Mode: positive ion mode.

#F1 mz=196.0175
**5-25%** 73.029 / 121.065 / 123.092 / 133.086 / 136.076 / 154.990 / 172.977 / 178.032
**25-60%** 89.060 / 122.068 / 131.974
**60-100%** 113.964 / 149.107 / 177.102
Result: Likely iron adduct ion: FeC6H10N3O+. A better scan would help confirm this. RT = 5.7 min

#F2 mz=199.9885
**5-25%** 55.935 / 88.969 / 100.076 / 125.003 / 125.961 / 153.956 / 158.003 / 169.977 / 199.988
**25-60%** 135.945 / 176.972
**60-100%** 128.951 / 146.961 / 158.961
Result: Likely inorganic or metal-containing ion. RT = 5.8 min

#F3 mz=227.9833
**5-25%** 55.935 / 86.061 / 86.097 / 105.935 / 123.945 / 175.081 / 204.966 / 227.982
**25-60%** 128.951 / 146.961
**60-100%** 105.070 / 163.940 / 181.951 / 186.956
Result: Likely inorganic or metal-containing ion. RT = 5.8 min

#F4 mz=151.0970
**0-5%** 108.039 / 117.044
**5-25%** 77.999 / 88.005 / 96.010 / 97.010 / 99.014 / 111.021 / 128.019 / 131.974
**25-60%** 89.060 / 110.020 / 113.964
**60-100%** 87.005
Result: Best ion formula, uncertain: C6H15O4+. Much of the strong signal is not assigned to this ion. RT = 5.8 min

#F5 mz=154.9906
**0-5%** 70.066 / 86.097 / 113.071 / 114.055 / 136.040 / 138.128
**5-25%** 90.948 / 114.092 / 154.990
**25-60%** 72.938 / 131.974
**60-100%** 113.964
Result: Likely inorganic or metal-containing ion. RT = 5.8 min

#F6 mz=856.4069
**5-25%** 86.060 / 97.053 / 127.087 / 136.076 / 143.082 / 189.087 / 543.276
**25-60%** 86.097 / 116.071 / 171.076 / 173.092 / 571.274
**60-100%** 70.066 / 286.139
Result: Fragments with one fitting formula: 171.076 C7H11N2O3+, 143.082 C6H11N2O2+, 136.076 C8H10NO+, 116.071 C5H10NO2+, 86.097 C5H12N+, 86.060 C4H8NO+, 70.066 C4H8N+. Often a marker: 86.097 (leucine or isoleucine immonium), 70.066 (proline immonium); isomers are possible. RT = 5.9 min

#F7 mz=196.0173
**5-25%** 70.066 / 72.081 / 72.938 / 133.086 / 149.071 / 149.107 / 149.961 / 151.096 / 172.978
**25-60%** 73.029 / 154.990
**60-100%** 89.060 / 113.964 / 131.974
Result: Likely iron adduct ion: FeC6H10N3O+. RT = 5.9 min

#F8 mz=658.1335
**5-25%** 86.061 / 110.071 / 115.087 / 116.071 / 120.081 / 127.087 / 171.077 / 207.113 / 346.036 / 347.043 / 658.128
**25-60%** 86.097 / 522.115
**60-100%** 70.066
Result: Fragments with one fitting formula: 127.087 C6H11N2O+, 120.081 C8H10N+, 116.071 C5H10NO2+, 115.087 C5H11N2O+, 86.097 C5H12N+, 86.061 C4H8NO+, 70.066 C4H8N+. Often a marker: 120.081 (phenylalanine immonium), 86.097 (leucine or isoleucine immonium), 70.066 (proline immonium); isomers are possible. RT = 5.9 min

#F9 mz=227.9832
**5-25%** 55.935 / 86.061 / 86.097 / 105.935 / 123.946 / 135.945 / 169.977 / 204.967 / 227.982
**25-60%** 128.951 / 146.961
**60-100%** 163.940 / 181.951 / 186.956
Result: Likely inorganic or metal-containing ion. RT = 6.0 min

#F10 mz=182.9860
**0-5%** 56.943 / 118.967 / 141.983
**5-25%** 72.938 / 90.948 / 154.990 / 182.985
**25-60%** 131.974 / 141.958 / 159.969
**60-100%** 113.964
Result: Likely inorganic or metal-containing ion. RT = 6.0 min

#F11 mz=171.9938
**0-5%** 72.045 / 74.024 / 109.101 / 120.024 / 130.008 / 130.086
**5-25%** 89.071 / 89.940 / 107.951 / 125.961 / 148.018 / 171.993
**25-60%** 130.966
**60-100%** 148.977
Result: Likely inorganic or metal-containing ion. RT = 6.0 min

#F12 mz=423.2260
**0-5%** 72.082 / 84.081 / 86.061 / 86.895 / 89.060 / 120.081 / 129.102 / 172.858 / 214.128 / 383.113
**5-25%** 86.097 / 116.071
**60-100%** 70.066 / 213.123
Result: Fragments with one fitting formula: 116.071 C5H10NO2+, 86.097 C5H12N+, 70.066 C4H8N+. Often a marker: 70.066 (proline immonium); isomers are possible. RT = 6.0 min

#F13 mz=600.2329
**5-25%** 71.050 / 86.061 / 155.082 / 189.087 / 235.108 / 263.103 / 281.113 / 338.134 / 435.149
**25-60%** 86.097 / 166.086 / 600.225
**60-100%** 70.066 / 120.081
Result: Fragments with one fitting formula: 120.081 C8H10N+, 86.097 C5H12N+, 86.061 C4H8NO+, 71.050 C4H7O+, 70.066 C4H8N+. Often a marker: 120.081 (phenylalanine immonium), 86.097 (leucine or isoleucine immonium), 70.066 (proline immonium); isomers are possible. RT = 6.1 min

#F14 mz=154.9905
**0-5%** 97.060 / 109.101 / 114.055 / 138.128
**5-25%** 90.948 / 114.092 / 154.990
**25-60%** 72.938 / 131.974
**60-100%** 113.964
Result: Likely inorganic or metal-containing ion. RT = 6.1 min

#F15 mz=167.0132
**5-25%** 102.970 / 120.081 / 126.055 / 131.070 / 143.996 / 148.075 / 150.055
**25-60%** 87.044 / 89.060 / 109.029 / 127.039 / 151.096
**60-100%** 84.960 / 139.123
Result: Unassigned. RT = 6.1 min

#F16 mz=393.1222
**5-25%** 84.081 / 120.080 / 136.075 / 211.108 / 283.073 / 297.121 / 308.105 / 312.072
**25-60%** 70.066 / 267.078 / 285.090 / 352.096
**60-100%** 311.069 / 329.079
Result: Likely iron adduct ion: FeC18H27NO5+. RT = 6.1 min

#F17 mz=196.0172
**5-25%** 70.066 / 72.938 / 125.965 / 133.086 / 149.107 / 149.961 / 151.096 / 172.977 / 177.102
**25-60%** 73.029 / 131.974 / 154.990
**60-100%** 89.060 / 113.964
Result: Likely iron adduct ion: FeC6H10N3O+. RT = 6.1 min

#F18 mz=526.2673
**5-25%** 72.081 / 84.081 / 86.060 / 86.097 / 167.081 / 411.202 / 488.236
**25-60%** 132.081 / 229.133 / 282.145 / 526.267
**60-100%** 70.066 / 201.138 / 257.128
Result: Fragments with one fitting formula: 132.081 C9H10N+, 86.097 C5H12N+, 86.060 C4H8NO+, 84.081 C5H10N+, 72.081 C4H10N+, 70.066 C4H8N+. Often a marker: 86.097 (leucine or isoleucine immonium), 84.081 (lysine or pipecolate immonium), 70.066 (proline immonium); isomers are possible. RT = 6.1 min

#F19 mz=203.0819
**0-5%** 125.963 / 136.062 / 138.986 / 144.065 / 155.974 / 158.027 / 158.079 / 159.092 [C10H11N2+ loss of CO2] / 162.055 / 175.086 [C10H11N2O+ loss of CO]
**5-25%** 139.982
**25-60%** 185.071 [C11H9N2O+ loss of H2O]
**60-100%** 157.076 [C10H9N2+ loss of CH2O2] / 203.081 [precursor]
Result: Ion C11H11N2O2+, likely [M+H]+ of C11H10N2O2; structure open. RT = 6.1 min

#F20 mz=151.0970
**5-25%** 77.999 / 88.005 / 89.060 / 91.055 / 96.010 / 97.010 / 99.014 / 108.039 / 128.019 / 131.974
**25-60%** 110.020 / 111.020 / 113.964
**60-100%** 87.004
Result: Best ion formula, uncertain: C6H15O4+. Much of the strong signal is not assigned to this ion. RT = 6.1 min

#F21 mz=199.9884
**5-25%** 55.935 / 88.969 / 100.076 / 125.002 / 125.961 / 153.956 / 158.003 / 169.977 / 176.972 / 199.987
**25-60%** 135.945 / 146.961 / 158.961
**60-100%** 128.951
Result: Likely inorganic or metal-containing ion. RT = 6.2 min

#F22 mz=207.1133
**0-5%** 105.070 / 122.097 [C8H12N+ loss of C3H3NO2] / 149.079 / 161.071 / 167.013
**5-25%** 72.045 [C3H6NO+ loss of C8H9NO] / 84.960 / 125.986 / 130.065 [C9H8N+ loss of C2H7NO2] / 143.997 / 188.107 / 207.113 [precursor]
**60-100%** 114.055 [C5H8NO2+ loss of C6H7N] / 148.075 [C9H10NO+ loss of C2H5NO]
Result: [M+H]+ of C11H14N2O2; best candidate, uncertain: N-Acetylkynuramine, CC(=O)NCCC(=O)c1ccccc1N. RT = 6.2 min.
Structure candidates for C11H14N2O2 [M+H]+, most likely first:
- N-Acetylkynuramine, CC(=O)NCCC(=O)c1ccccc1N, p=64%
- something else, p=36%

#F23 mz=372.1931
**5-25%** 86.097 [C5H12N+] / 116.071 [C5H10NO2+]
**25-60%** 84.081 [C5H10N+] / 128.071 [C6H10NO2+] / 144.045 [C9H6NO+] / 186.128 [C13H16N+ loss of C7H10N2O4] / 229.134 [C14H17N2O+ loss of C6H9NO3] / 275.138 [C15H19N2O3+ loss of C5H7NO] / 299.176 [C18H23N2O2+ loss of C2H3NO2] / 372.193 [precursor]
**60-100%** 70.066 [C4H8N+] / 132.081 [C9H10N+] / 201.139 [C13H17N2+ loss of C7H9NO4] / 257.128 [C15H17N2O2+ loss of C5H9NO2]
Result: Ion C20H26N3O4+, likely [M+H]+ of C20H25N3O4; structure open. Class: Carboxylic acids and derivatives. RT = 6.3 min.
Structure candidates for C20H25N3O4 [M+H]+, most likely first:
- O=C(O)C1CCCN1C(=O)C(Cc1ccccc1)N1CN2CCCC2C1=O (in silico), p=10%
- something else, p=90%

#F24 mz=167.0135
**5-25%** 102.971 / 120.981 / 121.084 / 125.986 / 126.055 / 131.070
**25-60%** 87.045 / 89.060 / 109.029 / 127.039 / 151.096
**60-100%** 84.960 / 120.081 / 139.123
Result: Unassigned. RT = 6.3 min

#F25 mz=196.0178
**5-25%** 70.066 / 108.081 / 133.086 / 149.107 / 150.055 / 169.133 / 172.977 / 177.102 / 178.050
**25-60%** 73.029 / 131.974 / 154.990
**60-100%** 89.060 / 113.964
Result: Likely iron adduct ion: FeC6H10N3O+. RT = 6.3 min

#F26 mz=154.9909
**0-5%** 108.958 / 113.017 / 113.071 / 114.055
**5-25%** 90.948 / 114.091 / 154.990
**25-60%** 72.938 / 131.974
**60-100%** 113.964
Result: Likely inorganic or metal-containing ion. RT = 6.3 min

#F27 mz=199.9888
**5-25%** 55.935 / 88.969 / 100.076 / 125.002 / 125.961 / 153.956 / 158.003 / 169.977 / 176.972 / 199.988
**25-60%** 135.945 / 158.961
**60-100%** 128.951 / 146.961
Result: Likely inorganic or metal-containing ion. RT = 6.3 min

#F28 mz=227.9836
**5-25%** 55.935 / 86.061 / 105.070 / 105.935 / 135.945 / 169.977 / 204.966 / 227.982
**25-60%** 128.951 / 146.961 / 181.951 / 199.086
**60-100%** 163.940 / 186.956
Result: Likely inorganic or metal-containing ion. RT = 6.3 min

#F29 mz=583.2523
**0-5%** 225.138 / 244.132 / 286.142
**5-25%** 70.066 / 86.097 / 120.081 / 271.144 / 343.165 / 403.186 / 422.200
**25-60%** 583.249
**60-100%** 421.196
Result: Fragments with one fitting formula: 120.081 C8H10N+, 86.097 C5H12N+, 70.066 C4H8N+. Often a marker: 70.066 (proline immonium); isomers are possible. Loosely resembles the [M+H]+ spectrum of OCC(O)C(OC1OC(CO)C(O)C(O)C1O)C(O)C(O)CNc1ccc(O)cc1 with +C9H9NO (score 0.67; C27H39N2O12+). RT = 6.4 min

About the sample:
Organisms in the study include: Maribacter ulvicola strain DSM 15366, Algoriphagus sp. PR1, Zobellia uliginosa, Labrenzia sp. 011
Sample: extract: SPE with methanol steps (20, 50, 100%); medium: marine broth
Study: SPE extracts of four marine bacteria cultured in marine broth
Tags: Marine bacteria
